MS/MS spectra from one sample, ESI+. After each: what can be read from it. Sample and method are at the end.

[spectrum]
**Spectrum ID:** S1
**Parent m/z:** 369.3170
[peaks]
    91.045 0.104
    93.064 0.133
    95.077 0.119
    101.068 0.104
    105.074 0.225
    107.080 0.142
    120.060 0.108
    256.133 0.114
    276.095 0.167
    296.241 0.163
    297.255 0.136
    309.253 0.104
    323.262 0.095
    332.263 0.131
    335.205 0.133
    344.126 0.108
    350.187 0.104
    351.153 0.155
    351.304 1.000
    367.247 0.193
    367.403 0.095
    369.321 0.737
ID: Mass differences fit H2O to 351.304. Tentative formulas, best first: C26H41O+, score 0.50; C21H41N2O3+, score 0.37. RT = 1259 s

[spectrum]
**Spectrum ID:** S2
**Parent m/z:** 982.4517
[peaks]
    155.067 0.251
    345.156 1.000 <C16H25O8+>
    346.154 0.520
    363.160 0.447 <C23H23O4+>
    413.173 0.557 <C27H25O4+>
    431.185 0.786
    432.220 0.375
    449.213 0.273
    453.180 0.760
    517.226 0.829
    535.251 0.284
    539.203 0.877
    603.278 0.877
    604.266 0.247 <C27H42NO14+>
    621.278 0.262 <C28H45O15+>
    625.226 0.331 <C22H41O20+>
    626.227 0.287 <C25H40NO17+>
    690.324 0.433 <C28H52NO18+>
    880.397 0.287
    965.445 0.284
    966.442 0.553
    967.437 0.269
ID: Tentative composition C44H72NO23+. Another ion of the same compound would help confirm this. RT = 1261 s

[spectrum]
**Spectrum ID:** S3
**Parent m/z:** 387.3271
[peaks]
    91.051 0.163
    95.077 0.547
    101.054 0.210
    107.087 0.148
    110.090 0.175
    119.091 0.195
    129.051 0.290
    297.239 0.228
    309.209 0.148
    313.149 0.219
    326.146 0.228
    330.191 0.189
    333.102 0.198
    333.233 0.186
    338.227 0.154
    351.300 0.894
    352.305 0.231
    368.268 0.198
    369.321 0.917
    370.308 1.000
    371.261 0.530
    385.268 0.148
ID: By mass alone: 107.087 C8H11+. RT = 1261 s

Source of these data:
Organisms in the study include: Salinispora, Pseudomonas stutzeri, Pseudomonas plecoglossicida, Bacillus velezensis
Mass spectrometer: micrOTOF-Q II
Preparation in this study: Cultivation in A1 liquid medium, ethyl acetate extraction, LC-MS on micrOTOF-Q II.
Extract: ethyl acetate
Medium: A1 liquid medium
Material: culture extract
Project: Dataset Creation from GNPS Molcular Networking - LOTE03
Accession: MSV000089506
